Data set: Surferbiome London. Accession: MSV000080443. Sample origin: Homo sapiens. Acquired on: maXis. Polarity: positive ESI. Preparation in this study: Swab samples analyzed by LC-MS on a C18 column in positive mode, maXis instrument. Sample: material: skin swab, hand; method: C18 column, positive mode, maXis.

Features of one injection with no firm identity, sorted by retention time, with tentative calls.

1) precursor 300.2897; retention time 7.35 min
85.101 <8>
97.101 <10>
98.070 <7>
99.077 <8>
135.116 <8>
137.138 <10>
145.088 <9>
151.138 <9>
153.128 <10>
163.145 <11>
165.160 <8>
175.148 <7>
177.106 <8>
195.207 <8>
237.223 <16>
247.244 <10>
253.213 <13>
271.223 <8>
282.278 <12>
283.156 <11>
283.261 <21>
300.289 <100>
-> Losses from the precursor: NH3 to 283.261, H2O to 282.278. Ion formula C18H38NO2+; adduct and structure open.

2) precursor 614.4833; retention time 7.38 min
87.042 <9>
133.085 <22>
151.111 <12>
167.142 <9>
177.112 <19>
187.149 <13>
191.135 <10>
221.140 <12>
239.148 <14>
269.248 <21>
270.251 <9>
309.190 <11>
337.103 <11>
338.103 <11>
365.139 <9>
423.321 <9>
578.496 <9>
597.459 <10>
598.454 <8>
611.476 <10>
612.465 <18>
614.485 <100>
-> Ion formula probably C31H68NO10+.

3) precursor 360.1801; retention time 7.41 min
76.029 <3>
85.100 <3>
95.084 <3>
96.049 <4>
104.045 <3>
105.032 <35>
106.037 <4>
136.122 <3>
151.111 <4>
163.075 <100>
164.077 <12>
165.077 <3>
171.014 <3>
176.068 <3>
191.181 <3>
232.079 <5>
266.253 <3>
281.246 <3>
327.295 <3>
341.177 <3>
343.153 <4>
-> Likely Di(propylene glycol) dibenzoate, CC(COCC(C)OC(=O)c1ccccc1)OC(=O)c1ccccc1 or a close isomer (C20H22O5, [M+NH4]+).
Structure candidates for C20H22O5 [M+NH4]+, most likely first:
  Di(propylene glycol) dibenzoate, CC(COCC(C)OC(=O)c1ccccc1)OC(=O)c1ccccc1 0.43
  2-(2-benzoyloxypropoxy)propyl benzoate, CC(COC(=O)c1ccccc1)OCC(C)OC(=O)c1ccccc1 0.14
  2-(1-benzoyloxypropan-2-yloxy)propyl benzoate, CC(COC(=O)c1ccccc1)OC(C)COC(=O)c1ccccc1 0.06
  3-(3-benzoyloxypropoxy)propyl benzoate, O=C(OCCCOCCCOC(=O)c1ccccc1)c1ccccc1 0.04
  something else 0.33

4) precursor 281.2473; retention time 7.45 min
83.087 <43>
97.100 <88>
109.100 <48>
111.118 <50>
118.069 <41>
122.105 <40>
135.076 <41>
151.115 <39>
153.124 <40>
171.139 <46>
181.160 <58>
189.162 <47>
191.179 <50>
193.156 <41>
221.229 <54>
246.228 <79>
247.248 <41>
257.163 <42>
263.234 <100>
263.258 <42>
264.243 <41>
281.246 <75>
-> Losses from the precursor: H2O to 263.234. Ion formula C18H33O2+; adduct and structure open. Some main peaks are unassigned, so the spectrum may be mixed.

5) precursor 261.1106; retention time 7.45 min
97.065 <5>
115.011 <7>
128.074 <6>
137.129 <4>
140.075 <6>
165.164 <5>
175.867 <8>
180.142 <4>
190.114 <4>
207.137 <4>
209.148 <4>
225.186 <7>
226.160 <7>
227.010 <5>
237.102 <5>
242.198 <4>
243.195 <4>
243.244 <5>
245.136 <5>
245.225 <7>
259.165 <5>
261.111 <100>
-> Low-mass fragments fit 97.065 C6H9O+. No formula scored well. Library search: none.

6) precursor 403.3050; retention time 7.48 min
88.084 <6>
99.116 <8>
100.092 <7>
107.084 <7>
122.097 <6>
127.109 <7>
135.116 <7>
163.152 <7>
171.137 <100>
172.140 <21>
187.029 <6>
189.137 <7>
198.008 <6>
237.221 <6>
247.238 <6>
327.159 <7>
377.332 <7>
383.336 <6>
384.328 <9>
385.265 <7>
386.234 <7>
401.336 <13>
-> [M+H]+ of C22H42O6; a weak lead is Triethylene glycol bis(2-ethylhexanoate), CCCCC(CC)C(=O)OCCOCCOCCOC(=O)C(CC)CCCC or something close to it.
Structure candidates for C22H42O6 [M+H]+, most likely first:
  Triethylene glycol bis(2-ethylhexanoate), CCCCC(CC)C(=O)OCCOCCOCCOC(=O)C(CC)CCCC 0.19
  2-[2-[2-(2-ethylhexanoyloxy)ethoxy]ethoxy]ethyl octanoate, CCCCCCCC(=O)OCCOCCOCCOC(=O)C(CC)CCCC 0.03
  something else 0.78

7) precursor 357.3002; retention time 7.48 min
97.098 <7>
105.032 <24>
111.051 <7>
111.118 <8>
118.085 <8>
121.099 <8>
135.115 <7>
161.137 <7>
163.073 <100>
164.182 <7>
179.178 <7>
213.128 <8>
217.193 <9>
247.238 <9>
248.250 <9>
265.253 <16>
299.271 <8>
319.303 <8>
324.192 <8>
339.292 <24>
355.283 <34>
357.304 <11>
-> Ion formula probably C21H41O4+. Some main peaks are unassigned, so the spectrum may be mixed.

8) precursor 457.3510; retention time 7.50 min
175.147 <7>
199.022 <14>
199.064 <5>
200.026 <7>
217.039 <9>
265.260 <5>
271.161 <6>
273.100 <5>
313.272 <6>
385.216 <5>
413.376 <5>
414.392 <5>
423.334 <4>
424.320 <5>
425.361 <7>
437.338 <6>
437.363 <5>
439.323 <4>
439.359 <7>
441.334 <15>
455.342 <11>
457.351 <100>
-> Ion formula probably C24H50NaO6+. Another ion of the same compound would help confirm this.

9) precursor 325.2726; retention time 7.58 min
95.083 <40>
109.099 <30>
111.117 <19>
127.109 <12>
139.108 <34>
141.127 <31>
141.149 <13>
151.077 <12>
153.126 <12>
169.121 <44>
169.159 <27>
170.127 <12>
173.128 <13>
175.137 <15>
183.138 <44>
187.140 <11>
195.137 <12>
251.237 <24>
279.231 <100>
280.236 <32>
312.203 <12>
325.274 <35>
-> Ion formula probably C20H37O3+. This scan alone may not settle the call.

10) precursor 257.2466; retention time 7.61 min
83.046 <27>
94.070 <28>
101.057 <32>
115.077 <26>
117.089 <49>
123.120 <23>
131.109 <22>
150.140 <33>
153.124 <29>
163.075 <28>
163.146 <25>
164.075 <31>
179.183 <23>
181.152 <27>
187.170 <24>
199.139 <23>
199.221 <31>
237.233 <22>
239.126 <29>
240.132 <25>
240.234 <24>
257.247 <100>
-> Ion formula probably C16H33O2+. This scan alone may not settle the call. Some main peaks are unassigned, so the spectrum may be mixed.

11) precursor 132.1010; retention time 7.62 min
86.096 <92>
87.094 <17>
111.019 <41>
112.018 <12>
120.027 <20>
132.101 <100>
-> Losses from the precursor: CH2O2 to 86.096. Low-mass fragments fit 86.096 C5H12N+. No formula scored well. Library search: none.

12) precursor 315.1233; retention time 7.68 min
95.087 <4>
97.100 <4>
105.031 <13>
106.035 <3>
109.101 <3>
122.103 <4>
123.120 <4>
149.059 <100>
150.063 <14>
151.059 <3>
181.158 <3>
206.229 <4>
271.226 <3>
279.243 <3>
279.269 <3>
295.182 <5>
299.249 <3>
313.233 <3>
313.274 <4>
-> Ion C18H19O5+, likely [M+H]+ of C18H18O5; structure open. This scan alone may not settle the call.
Structure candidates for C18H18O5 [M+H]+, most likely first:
  Diethylene glycol dibenzoate, O=C(OCCOCCOC(=O)c1ccccc1)c1ccccc1 0.17
  something else 0.83

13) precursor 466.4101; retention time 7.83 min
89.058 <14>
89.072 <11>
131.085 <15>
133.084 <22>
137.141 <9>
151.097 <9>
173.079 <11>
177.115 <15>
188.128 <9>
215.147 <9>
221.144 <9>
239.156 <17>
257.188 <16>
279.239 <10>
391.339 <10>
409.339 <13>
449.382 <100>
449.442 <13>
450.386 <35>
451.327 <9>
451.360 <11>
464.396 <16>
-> Losses from the precursor: NH3 to 449.382. Ion formula C25H56NO6+; adduct and structure open. This scan alone may not settle the call.

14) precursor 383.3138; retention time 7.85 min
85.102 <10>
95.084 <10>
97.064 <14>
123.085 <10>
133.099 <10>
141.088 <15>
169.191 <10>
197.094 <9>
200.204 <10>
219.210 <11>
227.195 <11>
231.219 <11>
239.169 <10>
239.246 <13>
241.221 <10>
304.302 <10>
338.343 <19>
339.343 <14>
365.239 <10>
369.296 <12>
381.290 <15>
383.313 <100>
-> Ion formula probably C21H44NaO4+. Another ion of the same compound would help confirm this.

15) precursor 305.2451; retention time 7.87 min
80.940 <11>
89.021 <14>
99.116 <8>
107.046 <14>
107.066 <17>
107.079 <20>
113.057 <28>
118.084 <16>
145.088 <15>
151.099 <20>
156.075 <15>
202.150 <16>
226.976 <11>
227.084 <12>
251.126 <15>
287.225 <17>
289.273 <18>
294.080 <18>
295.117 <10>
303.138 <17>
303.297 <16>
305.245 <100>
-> Ion formula C18H34NaO2+; adduct and structure open. Another ion of the same compound would help confirm this. Some main peaks are unassigned, so the spectrum may be mixed.

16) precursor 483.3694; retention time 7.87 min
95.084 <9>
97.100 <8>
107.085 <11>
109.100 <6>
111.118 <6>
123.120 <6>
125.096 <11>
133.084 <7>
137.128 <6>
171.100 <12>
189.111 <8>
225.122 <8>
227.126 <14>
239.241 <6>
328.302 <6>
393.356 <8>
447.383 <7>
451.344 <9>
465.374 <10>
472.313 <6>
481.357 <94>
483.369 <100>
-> Low-mass fragments fit 125.096 C8H13O+, 107.085 C8H11+, 97.100 C7H13+. No formula scored well. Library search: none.

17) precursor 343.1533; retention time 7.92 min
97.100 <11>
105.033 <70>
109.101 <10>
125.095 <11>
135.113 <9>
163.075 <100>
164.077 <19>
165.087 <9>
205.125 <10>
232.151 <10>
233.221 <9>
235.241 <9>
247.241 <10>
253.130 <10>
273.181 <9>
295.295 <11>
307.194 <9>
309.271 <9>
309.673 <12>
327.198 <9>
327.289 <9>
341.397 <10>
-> Likely Di(propylene glycol) dibenzoate, CC(COCC(C)OC(=O)c1ccccc1)OC(=O)c1ccccc1 or a close isomer (C20H22O5, [M+H]+).
Structure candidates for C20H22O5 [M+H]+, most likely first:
  Di(propylene glycol) dibenzoate, CC(COCC(C)OC(=O)c1ccccc1)OC(=O)c1ccccc1 0.43
  2-(2-benzoyloxypropoxy)propyl benzoate, CC(COC(=O)c1ccccc1)OCC(C)OC(=O)c1ccccc1 0.21
  3-(3-benzoyloxypropoxy)propyl benzoate, O=C(OCCCOCCCOC(=O)c1ccccc1)c1ccccc1 0.10
  something else 0.26

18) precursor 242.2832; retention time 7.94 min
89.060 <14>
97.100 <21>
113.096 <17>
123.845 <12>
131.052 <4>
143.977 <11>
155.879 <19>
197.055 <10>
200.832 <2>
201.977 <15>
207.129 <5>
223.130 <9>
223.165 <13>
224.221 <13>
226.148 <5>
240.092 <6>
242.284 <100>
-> Ion formula probably C16H36N+. This scan alone may not settle the call.

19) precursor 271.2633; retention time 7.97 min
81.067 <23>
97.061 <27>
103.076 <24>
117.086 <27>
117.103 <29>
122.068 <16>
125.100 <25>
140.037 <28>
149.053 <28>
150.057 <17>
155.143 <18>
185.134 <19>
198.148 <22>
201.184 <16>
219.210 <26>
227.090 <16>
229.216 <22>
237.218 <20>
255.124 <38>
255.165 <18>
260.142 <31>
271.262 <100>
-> Losses from the precursor: C3H6 to 229.216. Ion formula probably C17H35O2+. Some main peaks are unassigned, so the spectrum may be mixed.

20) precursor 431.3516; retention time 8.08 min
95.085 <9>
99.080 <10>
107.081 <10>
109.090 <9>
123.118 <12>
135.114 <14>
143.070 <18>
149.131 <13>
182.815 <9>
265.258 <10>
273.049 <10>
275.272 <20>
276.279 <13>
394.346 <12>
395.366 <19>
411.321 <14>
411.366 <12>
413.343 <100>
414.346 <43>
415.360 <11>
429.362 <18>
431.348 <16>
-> Ion formula C28H47O3+; adduct and structure open.

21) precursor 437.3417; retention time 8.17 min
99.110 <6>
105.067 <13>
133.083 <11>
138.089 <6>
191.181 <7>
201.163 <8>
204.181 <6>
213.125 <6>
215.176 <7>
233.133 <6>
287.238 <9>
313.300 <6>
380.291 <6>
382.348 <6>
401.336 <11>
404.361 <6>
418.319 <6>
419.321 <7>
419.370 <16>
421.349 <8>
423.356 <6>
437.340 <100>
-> Ion formula probably C30H45O2+. This scan alone may not settle the call.

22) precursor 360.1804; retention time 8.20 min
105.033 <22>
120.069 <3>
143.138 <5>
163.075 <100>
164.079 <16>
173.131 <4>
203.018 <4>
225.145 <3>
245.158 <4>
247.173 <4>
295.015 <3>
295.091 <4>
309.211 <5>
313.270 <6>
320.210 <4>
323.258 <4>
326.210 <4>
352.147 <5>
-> Likely Di(propylene glycol) dibenzoate, CC(COCC(C)OC(=O)c1ccccc1)OC(=O)c1ccccc1 or a close isomer (C20H22O5, [M+NH4]+). This scan alone may not settle the call.
Structure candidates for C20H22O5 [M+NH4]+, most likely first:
  Di(propylene glycol) dibenzoate, CC(COCC(C)OC(=O)c1ccccc1)OC(=O)c1ccccc1 0.46
  2-(2-benzoyloxypropoxy)propyl benzoate, CC(COC(=O)c1ccccc1)OCC(C)OC(=O)c1ccccc1 0.19
  2-(1-benzoyloxypropan-2-yloxy)propyl benzoate, CC(COC(=O)c1ccccc1)OC(C)COC(=O)c1ccccc1 0.09
  3-(3-benzoyloxypropoxy)propyl benzoate, O=C(OCCCOCCCOC(=O)c1ccccc1)c1ccccc1 0.08
  something else 0.18
